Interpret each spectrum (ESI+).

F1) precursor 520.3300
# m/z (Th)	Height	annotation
133.0853	100.0	C6H13O3+ (piece *CCOCCOCCO)
177.1113	25.6	C8H17O4+ (piece *CCOCCOCCOCCO)
143.1172	10.1
144.1208	5.7
503.3045	4.2	C22H47O12+
221.1373	3.7
131.0693	3.4
-> Likely undecaethylene glycol, OCCOCCOCCOCCOCCOCCOCCOCCOCCOCCOCCO (C22H46O12, [M+NH4]+). Likely class: Organooxygen compounds. (p = 0.86). Retention time: 4.4 min.
Ranked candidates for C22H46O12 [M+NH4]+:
  undecaethylene glycol, OCCOCCOCCOCCOCCOCCOCCOCCOCCOCCOCCO 86%
  not listed 14%

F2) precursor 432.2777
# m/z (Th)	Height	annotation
133.0853	100.0	C6H13O3+ (piece *CCOCCOCCO)
177.1113	27.5	C8H17O4+ (piece *CCOCCOCCOCCO)
415.2520	12.9	C18H39O10+
100.1114	7.6
221.1372	4.3	C10H21O5+ (piece *CCOCCOCCOCCOCCO)
432.2733	4.2	C18H42NO10+ precursor
371.2269	3.5
172.1562	3.2
-> Likely Nonaethylene glycol, OCCOCCOCCOCCOCCOCCOCCOCCOCCO (C18H38O10, [M+NH4]+). Likely class: Organooxygen compounds. (p = 0.78). Retention time: 4.4 min.
Ranked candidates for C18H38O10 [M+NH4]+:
  Nonaethylene glycol, OCCOCCOCCOCCOCCOCCOCCOCCOCCO 78%
  not listed 22%

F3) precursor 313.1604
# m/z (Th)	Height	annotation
313.1607	100.0	C14H26NaO6+ precursor
181.0828	40.8	C8H14NaO3+
183.0620	21.0	C7H12NaO4+
195.0983	9.4	C9H16NaO3+
255.1193	7.8	C11H20NaO5+
123.0410	6.8	C5H8NaO2+
138.0646	6.2
197.0778	3.8	C8H14NaO4+
137.0567	3.3	C6H10NaO2+
239.1249	1.9	C11H20NaO4+
253.1406	1.5
283.1147	1.5
-> Likely formula C14H26O6 ([M+Na]+, ion C14H26NaO6+). (p = 0.86). Retention time: 3.8 min.

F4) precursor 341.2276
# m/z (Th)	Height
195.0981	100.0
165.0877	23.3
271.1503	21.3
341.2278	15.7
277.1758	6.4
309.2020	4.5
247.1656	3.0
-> Formula candidates: C17H34NaO5+ (100% of fragment height). Retention time: 4.5 min.

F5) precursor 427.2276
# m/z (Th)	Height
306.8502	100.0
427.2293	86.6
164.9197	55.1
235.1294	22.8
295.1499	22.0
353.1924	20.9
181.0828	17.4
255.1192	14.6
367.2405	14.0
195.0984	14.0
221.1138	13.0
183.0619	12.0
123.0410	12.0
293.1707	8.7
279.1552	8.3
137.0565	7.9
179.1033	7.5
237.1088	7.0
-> Likely formula C20H36O8 ([M+Na]+, ion C20H36NaO8+). Retention time: 3.9 min.

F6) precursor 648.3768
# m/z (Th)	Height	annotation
133.0854	100.0	C6H13O3+
99.0434	43.3	C5H7O2+
155.0696	32.0	C8H11O3+
111.0435	31.0	C6H7O2+
125.0592	14.6	C7H9O2+
177.1114	13.7	C8H17O4+
131.0698	11.4	C6H11O3+
272.1839	10.7	C14H26NO4+
129.0540	10.7	C6H9O3+
173.0804	10.0	C8H13O4+
137.0590	6.1	C8H9O2+
199.0948	5.3	C10H15O4+
273.1874	5.2
113.0591	5.1	C6H9O2+
95.0483	5.0	C6H7O+
287.1491	4.7	C14H23O6+
175.0955	4.4	C8H15O4+
117.0903	4.0	C6H13O2+
-> Likely formula C28H54O15 ([M+NH4]+, ion C28H58NO15+). (p = 0.77). Retention time: 4.4 min.

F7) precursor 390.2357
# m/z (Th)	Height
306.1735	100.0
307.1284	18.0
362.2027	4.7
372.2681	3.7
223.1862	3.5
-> Ion formula probably C21H32N3O4+. This scan alone may not settle the call. Retention time: 4.1 min.

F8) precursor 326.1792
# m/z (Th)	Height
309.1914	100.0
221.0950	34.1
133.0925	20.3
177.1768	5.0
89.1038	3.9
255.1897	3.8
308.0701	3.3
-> The ion is C13H28NO8+. This scan alone may not settle the call. Much of the strong signal is not assigned to this ion. Retention time: 4.5 min.

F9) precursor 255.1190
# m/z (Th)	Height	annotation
181.0829	100.0	C8H14NaO3+
255.1190	84.1	C11H20NaO5+ precursor
123.0410	36.4	C5H8NaO2+
197.1141	8.4	C9H18NaO3+
195.1372	7.6
104.9916	7.5
138.0646	7.5
183.0620	5.0	C7H12NaO4+
137.0566	4.8	C6H10NaO2+
237.1837	4.7
223.0930	4.5	C10H16NaO4+
197.0781	4.4	C8H14NaO4+
123.1165	3.2
-> Ion formula probably C11H20NaO5+. (p = 0.65). Retention time: 3.8 min.

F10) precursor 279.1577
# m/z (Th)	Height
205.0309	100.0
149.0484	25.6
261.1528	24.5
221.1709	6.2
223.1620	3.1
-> The ion is C16H23O4+. This scan alone may not settle the call. Much of the strong signal is not assigned to this ion. Retention time: 4.3 min.

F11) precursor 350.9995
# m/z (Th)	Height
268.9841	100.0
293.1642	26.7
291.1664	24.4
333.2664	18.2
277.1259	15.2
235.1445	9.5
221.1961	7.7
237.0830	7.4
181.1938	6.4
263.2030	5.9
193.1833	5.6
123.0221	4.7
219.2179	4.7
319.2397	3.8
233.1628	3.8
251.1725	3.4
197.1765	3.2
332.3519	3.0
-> Likely salt cluster ion: C8H12O8Na5+. This scan alone may not settle the call. (p = 0.95). Retention time: 3.9 min.

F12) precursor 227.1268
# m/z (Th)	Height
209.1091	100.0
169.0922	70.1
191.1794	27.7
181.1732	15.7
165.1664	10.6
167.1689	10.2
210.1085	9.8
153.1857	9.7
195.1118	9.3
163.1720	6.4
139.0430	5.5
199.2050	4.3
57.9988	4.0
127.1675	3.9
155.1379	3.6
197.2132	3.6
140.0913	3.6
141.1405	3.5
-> The ion is C12H19O4+. This scan alone may not settle the call. Much of the strong signal is not assigned to this ion. Retention time: 4.1 min.

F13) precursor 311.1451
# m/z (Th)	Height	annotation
311.1451	100.0	C14H24NaO6+ precursor
181.0828	20.9	C8H14NaO3+
237.1088	13.0	C11H18NaO4+
123.0411	12.7	C5H8NaO2+
251.1240	7.7	C12H20NaO4+
241.1401	5.7	C11H22NaO4+
253.1400	5.6	C12H22NaO4+
195.0984	5.5	C9H16NaO3+
137.0568	5.5	C6H10NaO2+
193.0828	5.1	C9H14NaO3+
179.0670	5.0	C8H12NaO3+
223.1295	4.6	C11H20NaO3+
253.1033	4.5	C11H18NaO5+
251.1602	4.5
151.0720	3.7	C7H12NaO2+
165.0873	3.4	C8H14NaO2+
237.1455	3.2	C12H22NaO3+
139.0722	3.2	C6H12NaO2+
-> Ion formula probably C14H24NaO6+. This scan alone may not settle the call. (p = 0.84). Retention time: 3.9 min.

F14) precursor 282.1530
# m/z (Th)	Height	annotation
265.1271	100.0	C11H21O7+
133.0491	64.0	C5H9O4+
133.0854	47.0	C6H13O3+
177.1115	43.0	C8H17O4+
177.0751	38.3	C7H13O5+
265.1659	3.6
140.1423	3.3
221.1027	3.3
-> Tentatively 1,3,6,9,12,15-hexaoxacycloheptadecan-2-one, O=C1OCCOCCOCCOCCOCCO1 (C11H20O7, [M+NH4]+). Likely class: Organic carbonic acids and derivatives. (p = 0.69). Retention time: 4.5 min.
Ranked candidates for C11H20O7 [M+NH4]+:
  1,3,6,9,12,15-hexaoxacycloheptadecan-2-one, O=C1OCCOCCOCCOCCOCCO1 69%
  1,3,6,9,12,15-hexaoxacycloheptadecan-4-one, O=C1COCCOCCOCCOCCOCO1 3%
  not listed 28%

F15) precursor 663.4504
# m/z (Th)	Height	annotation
495.2630	100.0	C30H40O4P+
551.3259	74.6	C34H48O4P+
607.3877	25.3	C38H56O4P+
439.2010	13.0	C26H32O4P+
133.0853	4.6
663.4434	3.3	C42H64O4P+ precursor
-> [M+H]+ of C42H63O4P; probably Tris(2,4-di-tert-butylphenyl)phosphate, CC(C)(C)c1ccc(OP(=O)(Oc2ccc(C(C)(C)C)cc2C(C)(C)C)Oc2ccc(C(C)(C)C)cc2C(C)(C)C)c(C(C)(C)C)c1 or a near isomer. Likely class: Organic phosphoric acids and derivatives. (p = 0.75). Retention time: 4.4 min.
Ranked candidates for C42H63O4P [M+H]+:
  Tris(2,4-di-tert-butylphenyl)phosphate, CC(C)(C)c1ccc(OP(=O)(Oc2ccc(C(C)(C)C)cc2C(C)(C)C)Oc2ccc(C(C)(C)C)cc2C(C)(C)C)c(C(C)(C)C)c1 40%
  tris(3,5-ditert-butylphenyl) phosphate, CC(C)(C)c1cc(OP(=O)(Oc2cc(C(C)(C)C)cc(C(C)(C)C)c2)Oc2cc(C(C)(C)C)cc(C(C)(C)C)c2)cc(C(C)(C)C)c1 4%
  not listed 56%

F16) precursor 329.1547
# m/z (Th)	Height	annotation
329.1565	100.0	C14H26NaO7+ precursor
255.1192	46.5	C11H20NaO5+
183.0621	22.8	C7H12NaO4+
137.0568	17.2	C6H10NaO2+
197.0778	14.2	C8H14NaO4+
197.1139	14.0	C9H18NaO3+
181.0829	9.9	C8H14NaO3+
123.0411	9.8	C5H8NaO2+
255.1558	9.1	C12H24NaO4+
98.9836	8.9
195.0985	5.2	C9H16NaO3+
139.0724	4.5	C6H12NaO2+
138.0645	4.4
239.0881	3.3	C10H16NaO5+
125.0203	2.7	C4H6NaO3+
269.1712	2.4
165.0514	1.9	C7H10NaO3+
174.9915	1.7
-> Ion formula probably C14H26NaO7+. Another ion of the same compound would help confirm this. (p = 0.64). Retention time: 3.8 min.

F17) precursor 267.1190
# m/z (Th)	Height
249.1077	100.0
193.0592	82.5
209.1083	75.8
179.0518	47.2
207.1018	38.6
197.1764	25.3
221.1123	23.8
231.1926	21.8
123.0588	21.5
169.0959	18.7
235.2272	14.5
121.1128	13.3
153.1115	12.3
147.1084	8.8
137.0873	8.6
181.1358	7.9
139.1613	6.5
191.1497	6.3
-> Ion formula probably C12H20NaO5+. The call may need more than this one scan. Retention time: 3.9 min.

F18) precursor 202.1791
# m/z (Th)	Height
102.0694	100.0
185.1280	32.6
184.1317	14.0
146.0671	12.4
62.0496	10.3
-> The ion is C11H24NO2+. Much of the strong signal is not assigned to this ion. Retention time: 4.0 min.

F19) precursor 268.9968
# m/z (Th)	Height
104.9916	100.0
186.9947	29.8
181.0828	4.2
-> Likely salt cluster ion: C6H9O6Na4+. This scan alone may not settle the call. (p = 0.95). Retention time: 3.8 min.

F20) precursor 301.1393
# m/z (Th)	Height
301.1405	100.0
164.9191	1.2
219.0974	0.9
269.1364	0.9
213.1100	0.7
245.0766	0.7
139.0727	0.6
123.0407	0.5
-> Ion formula probably C16H22NaO4+. Retention time: 3.8 min.

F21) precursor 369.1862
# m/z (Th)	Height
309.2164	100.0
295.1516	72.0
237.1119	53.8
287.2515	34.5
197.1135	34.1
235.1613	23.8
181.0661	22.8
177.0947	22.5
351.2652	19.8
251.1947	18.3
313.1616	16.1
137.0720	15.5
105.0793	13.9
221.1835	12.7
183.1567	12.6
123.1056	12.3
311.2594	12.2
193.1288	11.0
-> Ion formula probably C17H30NaO7+. This scan alone may not settle the call. Much of the strong signal is not assigned to this ion. Retention time: 3.8 min.

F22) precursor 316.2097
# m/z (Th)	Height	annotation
316.2104	100.0	C16H30NO5+ precursor
102.0907	32.9	C5H12NO+
216.1223	18.3	C10H18NO4+
123.1163	8.7	C9H15+
176.0910	5.7	C7H14NO4+
100.1115	5.0	C6H14N+
184.1688	1.7	C11H22NO+
128.1063	1.5	C7H14NO+
115.0383	1.2
159.0647	1.0
-> Tentatively COC(=O)CCC(=O)OCCN1C(C)(C)CC(O)CC1(C)C or a related isomer (C16H29NO5, [M+H]+). Likely class: Fatty Acyls. (p = 0.52). Retention time: 4.6 min.
Ranked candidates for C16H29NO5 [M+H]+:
  COC(=O)CCC(=O)OCCN1C(C)(C)CC(O)CC1(C)C 43%
  C=C(CC(=O)OC)OOCCN1C(C)(C)CC(O)CC1(C)C 7%
  COC(=O)CCC(=O)OCCN1C(C)(C)CCC(O)C1(C)C 5%
  not listed 45%

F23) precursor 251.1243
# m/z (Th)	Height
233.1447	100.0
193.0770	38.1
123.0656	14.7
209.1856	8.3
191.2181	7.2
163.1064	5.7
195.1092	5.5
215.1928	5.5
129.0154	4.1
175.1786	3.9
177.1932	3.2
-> Ion formula probably C12H20NaO4+. This scan alone may not settle the call. Much of the strong signal is not assigned to this ion. Retention time: 3.9 min.

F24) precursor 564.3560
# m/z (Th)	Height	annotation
133.0853	100.0	C6H13O3+
177.1113	23.4	C8H17O4+
187.1432	12.6
188.1469	8.3
170.1532	6.3	C10H20NO+
131.0698	5.6	C6H11O3+
188.1636	3.5
221.1369	3.1
175.0954	3.1
-> Tentatively dodecaethylene glycol, OCCOCCOCCOCCOCCOCCOCCOCCOCCOCCOCCOCCO (C24H50O13, [M+NH4]+). Likely class: Organooxygen compounds. (p = 0.63). Retention time: 4.4 min.
Ranked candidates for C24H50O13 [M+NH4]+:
  dodecaethylene glycol, OCCOCCOCCOCCOCCOCCOCCOCCOCCOCCOCCOCCO 63%
  not listed 37%

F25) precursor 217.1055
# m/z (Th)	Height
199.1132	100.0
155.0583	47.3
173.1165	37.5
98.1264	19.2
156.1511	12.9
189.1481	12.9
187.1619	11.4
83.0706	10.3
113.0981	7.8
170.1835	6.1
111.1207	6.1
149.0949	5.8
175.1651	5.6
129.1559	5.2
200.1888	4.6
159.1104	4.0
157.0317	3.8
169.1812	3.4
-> Mass differences fit CO2 to 173.1165. Fragments with one fitting formula: 173.1165 C9H17O3+. Retention time: 4.4 min.

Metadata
Sample origin: Homo sapiens
MS platform: LTQ Orbitrap Velos
Study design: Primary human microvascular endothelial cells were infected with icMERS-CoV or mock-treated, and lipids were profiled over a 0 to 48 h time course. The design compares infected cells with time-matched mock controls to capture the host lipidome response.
Sample metadata: time: 48 h; method: lipidomics, positive mode, HSS T3 column, LTQ Orbitrap Velos; treatment: icMERS-CoV infection; material: primary human microvascular endothelial cells; extract: MPLEx chloroform phase (lipids)
Project: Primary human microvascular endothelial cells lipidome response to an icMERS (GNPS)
